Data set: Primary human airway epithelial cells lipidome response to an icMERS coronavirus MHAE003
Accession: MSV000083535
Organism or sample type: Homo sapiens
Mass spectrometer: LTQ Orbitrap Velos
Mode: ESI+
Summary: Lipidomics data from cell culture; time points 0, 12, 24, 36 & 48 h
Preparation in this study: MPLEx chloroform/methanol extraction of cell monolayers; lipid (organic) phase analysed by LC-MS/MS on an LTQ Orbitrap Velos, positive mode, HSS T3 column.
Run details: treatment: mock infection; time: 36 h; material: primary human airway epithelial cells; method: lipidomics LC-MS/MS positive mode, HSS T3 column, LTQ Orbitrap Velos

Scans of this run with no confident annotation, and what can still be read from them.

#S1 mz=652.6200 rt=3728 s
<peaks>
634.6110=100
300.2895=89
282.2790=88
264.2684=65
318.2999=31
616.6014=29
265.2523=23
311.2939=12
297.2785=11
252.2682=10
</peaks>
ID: A weak lead: Cer 41:1;O3, C41H81NO4, [M+H]+. Confidence 0.54.
Peaks: m/z 634.6110 C41H80NO3+ (loss of H2O); m/z 616.6014 C41H78NO2+ (loss of 2 H2O); m/z 318.2999 C18H40NO3+; m/z 311.2939 C20H39O2+; m/z 300.2895 C18H38NO2+; m/z 297.2785 C19H37O2+; m/z 282.2790 C18H36NO+; m/z 265.2523 C18H33O+; m/z 264.2684 C18H34N+; m/z 252.2682 C17H34N+

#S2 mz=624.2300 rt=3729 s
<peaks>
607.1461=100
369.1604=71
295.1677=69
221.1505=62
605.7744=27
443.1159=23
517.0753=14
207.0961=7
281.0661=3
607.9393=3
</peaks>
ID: Likely siloxane background ion. A better scan would help confirm this. Confidence 0.93.

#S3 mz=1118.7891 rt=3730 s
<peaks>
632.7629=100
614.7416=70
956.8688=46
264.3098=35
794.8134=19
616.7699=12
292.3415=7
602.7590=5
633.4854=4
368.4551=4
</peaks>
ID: Composition C60H112NO17+; not identified further. A better scan would help confirm this. Some main peaks are unassigned, so the spectrum may be mixed.

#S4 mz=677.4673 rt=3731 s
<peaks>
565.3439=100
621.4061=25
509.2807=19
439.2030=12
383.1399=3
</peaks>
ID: Best ion formula, uncertain: C43H66O4P+. Confidence 0.52.
Peaks: m/z 621.4061 C39H58O4P+ (loss of C4H8); m/z 565.3439 C35H50O4P+; m/z 509.2807 C31H42O4P+; m/z 439.2030 C26H32O4P+

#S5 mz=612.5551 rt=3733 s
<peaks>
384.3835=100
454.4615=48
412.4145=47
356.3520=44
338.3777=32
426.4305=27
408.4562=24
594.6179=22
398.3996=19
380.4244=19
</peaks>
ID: Best ion formula, uncertain: C37H74NO5+. Confidence 0.77.
Peaks: m/z 454.4615 C29H60NO2+; m/z 426.4305 C27H56NO2+; m/z 412.4145 C26H54NO2+; m/z 408.4562 C28H58N+; m/z 398.3996 C25H52NO2+; m/z 384.3835 C24H50NO2+; m/z 380.4244 C26H54N+; m/z 356.3520 C22H46NO2+; m/z 338.3777 C23H48N+

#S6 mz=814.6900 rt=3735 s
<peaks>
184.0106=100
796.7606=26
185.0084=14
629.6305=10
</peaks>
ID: Best ion formula, uncertain: C51H92NO6+. Some main peaks are unassigned, so the spectrum may be mixed.

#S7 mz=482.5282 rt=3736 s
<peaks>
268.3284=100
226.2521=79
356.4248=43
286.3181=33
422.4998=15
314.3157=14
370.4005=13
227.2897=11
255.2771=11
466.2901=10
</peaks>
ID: Composition C32H68NO+; not identified further. A better scan would help confirm this.

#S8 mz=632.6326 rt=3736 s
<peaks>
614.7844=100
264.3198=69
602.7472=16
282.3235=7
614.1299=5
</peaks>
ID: Composition C42H82NO2+; not identified further. A better scan would help confirm this. Some main peaks are unassigned, so the spectrum may be mixed.

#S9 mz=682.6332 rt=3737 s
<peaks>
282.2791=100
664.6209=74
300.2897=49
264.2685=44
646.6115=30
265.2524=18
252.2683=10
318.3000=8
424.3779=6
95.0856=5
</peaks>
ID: A weak lead: Cer 42:1;O4, C42H83NO5, [M+H]+. Confidence 0.55.
Peaks: m/z 664.6209 C42H82NO4+ (loss of H2O); m/z 646.6115 C42H80NO3+ (loss of 2 H2O); m/z 424.3779 C26H50NO3+; m/z 318.3000 C18H40NO3+; m/z 300.2897 C18H38NO2+; m/z 282.2791 C18H36NO+; m/z 265.2524 C18H33O+; m/z 264.2685 C18H34N+; m/z 252.2683 C17H34N+; m/z 95.0856 C7H11+

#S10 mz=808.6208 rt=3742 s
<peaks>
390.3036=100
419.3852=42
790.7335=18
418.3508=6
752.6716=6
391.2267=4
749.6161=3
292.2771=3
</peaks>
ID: Best ion formula, uncertain: C47H87NO7P+. Class: Glycerophospholipids. A better scan would help confirm this. Confidence 0.82.
Peaks: m/z 419.3852 C28H51O2+

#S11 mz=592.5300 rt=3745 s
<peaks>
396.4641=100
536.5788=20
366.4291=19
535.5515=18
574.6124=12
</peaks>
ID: Likely inorganic or metal-containing ion. A better scan would help confirm this. Confidence 0.78.

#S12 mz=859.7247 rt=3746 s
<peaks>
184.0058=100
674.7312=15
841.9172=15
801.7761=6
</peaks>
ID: Best ion formula, uncertain: C49H100N2O7P+. A better scan would help confirm this.

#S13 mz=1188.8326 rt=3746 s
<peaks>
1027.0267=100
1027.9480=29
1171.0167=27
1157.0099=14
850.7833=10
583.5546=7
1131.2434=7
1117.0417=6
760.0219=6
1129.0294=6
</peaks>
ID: Best ion formula, uncertain: C61H110N11O12+.

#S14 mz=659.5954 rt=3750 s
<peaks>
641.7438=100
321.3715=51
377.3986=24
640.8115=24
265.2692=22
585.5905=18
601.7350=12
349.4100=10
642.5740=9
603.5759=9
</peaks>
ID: Composition C43H79O4+; not identified further. A better scan would help confirm this. Some main peaks are unassigned, so the spectrum may be mixed.

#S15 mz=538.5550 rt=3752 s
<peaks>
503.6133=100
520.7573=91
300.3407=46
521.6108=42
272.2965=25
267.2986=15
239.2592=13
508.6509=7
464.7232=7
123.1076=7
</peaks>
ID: Composition C35H72NO2+; not identified further. A better scan would help confirm this.

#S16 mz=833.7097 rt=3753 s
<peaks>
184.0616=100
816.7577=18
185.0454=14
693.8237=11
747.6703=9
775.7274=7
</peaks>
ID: Likely formula C47H97N2O7P ([M+H]+, ion C47H98N2O7P+). A better scan would help confirm this. Confidence 0.83.
Peaks: m/z 747.6703 C43H92N2O5P+ (loss of C4H6O2); m/z 184.0616 C8H10NO4+

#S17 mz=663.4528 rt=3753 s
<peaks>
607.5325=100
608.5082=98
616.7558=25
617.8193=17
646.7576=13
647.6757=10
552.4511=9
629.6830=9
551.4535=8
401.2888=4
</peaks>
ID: Composition C42H64O4P+; not identified further. A better scan would help confirm this. Some main peaks are unassigned, so the spectrum may be mixed.

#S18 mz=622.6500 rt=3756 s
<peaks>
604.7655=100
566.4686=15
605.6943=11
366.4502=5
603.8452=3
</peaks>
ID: Likely inorganic or metal-containing ion. A better scan would help confirm this. Confidence 0.78.

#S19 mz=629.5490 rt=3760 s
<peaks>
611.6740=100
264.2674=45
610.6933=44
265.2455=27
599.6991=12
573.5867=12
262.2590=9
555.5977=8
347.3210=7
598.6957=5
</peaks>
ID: Likely inorganic or metal-containing ion. A better scan would help confirm this. Confidence 0.77.

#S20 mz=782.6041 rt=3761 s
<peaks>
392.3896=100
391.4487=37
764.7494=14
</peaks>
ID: Probably PE 40:2, C45H86NO8P, as [M+H-H2O]+. Confidence 0.74.
Peaks: m/z 392.3896 C26H50NO+

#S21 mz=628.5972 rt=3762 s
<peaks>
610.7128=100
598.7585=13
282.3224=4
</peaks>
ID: Composition C42H78NO2+; not identified further. A better scan would help confirm this. Some main peaks are unassigned, so the spectrum may be mixed.

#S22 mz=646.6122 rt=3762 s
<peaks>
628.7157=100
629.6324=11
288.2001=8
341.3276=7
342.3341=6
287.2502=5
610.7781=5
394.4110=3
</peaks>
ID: Best ion formula, uncertain: C42H80NO3+. A better scan would help confirm this. Some main peaks are unassigned, so the spectrum may be mixed.

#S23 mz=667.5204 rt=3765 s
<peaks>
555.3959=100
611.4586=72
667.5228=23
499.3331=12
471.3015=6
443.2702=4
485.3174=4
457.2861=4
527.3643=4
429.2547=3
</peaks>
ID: Best ion formula, uncertain: C43H72O3P+. Confidence 0.51.
Peaks: m/z 667.5228 precursor; m/z 611.4586 C39H64O3P+ (loss of C4H8); m/z 555.3959 C35H56O3P+; m/z 499.3331 C31H48O3P+; m/z 485.3174 C30H46O3P+; m/z 471.3015 C29H44O3P+; m/z 443.2702 C27H40O3P+

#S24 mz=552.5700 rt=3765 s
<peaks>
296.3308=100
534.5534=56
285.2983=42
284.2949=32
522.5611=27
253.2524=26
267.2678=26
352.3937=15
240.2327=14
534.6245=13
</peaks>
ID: Likely formula C36H73NO2 ([M+H]+, ion C36H74NO2+). Confidence 0.84.
Peaks: m/z 522.5611 C35H72NO+ (loss of CH2O); m/z 352.3937 C24H50N+; m/z 296.3308 C20H42N+; m/z 284.2949 C18H38NO+; m/z 267.2678 C18H35O+; m/z 253.2524 C17H33O+; m/z 240.2327 C15H30NO+
Chance of each structure for C36H73NO2 [M+H]+: 0.08 N-(1-hydroxyoctadecan-2-yl)octadecanamide, CCCCCCCCCCCCCCCCCC(=O)NC(CO)CCCCCCCCCCCCCCCC; 0.06 CCCCCCCCCCCCCCCCCCNC(CO)C(=O)CCCCCCCCCCCCCCC (in silico); 0.86 something else

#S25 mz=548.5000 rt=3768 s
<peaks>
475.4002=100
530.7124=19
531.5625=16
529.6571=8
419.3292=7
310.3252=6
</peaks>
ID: Best ion formula, uncertain: C35H66NO3+. A better scan would help confirm this.

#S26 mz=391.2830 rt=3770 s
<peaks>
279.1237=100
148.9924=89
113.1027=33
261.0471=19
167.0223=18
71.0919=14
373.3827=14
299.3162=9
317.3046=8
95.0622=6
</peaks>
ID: Composition C24H39O4+; not identified further. A better scan would help confirm this. Some main peaks are unassigned, so the spectrum may be mixed.

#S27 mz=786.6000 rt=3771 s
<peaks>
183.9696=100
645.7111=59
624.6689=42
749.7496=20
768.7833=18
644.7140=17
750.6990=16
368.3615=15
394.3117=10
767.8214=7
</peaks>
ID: Best ion formula, uncertain: C44H85NO8P+. Some main peaks are unassigned, so the spectrum may be mixed.

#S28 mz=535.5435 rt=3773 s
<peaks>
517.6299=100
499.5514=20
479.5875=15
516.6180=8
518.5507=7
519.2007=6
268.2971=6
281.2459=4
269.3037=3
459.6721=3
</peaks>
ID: Best ion formula, uncertain: C36H71O2+. This ion alone may not settle the call.

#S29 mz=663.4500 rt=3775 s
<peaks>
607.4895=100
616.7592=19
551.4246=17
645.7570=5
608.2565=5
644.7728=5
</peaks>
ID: Composition C42H64O4P+; not identified further. A better scan would help confirm this. Some main peaks are unassigned, so the spectrum may be mixed.

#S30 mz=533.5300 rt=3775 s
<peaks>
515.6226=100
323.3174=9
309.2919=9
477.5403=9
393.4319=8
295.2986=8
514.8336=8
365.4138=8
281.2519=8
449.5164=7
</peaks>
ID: Composition C36H69O2+; not identified further. A better scan would help confirm this.

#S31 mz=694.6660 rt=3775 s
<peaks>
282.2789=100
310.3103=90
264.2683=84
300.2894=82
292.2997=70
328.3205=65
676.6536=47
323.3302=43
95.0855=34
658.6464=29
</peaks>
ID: Likely formula C44H87NO4 ([M+H]+, ion C44H88NO4+). Confidence 0.71.
Peaks: m/z 658.6464 C44H84NO2+ (loss of 2 H2O); m/z 328.3205 C20H42NO2+; m/z 323.3302 C22H43O+; m/z 310.3103 C20H40NO+; m/z 300.2894 C18H38NO2+; m/z 292.2997 C20H38N+; m/z 282.2789 C18H36NO+; m/z 264.2683 C18H34N+; m/z 95.0855 C7H11+

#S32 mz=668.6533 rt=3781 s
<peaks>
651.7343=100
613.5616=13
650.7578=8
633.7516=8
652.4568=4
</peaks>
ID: Composition C42H86NO4+; not identified further. A better scan would help confirm this. Some main peaks are unassigned, so the spectrum may be mixed.

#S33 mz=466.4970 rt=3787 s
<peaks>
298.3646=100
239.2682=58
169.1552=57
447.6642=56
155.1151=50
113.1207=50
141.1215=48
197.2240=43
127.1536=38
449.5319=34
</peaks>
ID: Composition C31H64NO+; not identified further. A better scan would help confirm this. Some main peaks are unassigned, so the spectrum may be mixed.

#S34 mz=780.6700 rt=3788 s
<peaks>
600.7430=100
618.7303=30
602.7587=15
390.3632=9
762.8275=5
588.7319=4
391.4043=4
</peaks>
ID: Composition C47H90NO7+; not identified further. A better scan would help confirm this. Some main peaks are unassigned, so the spectrum may be mixed.
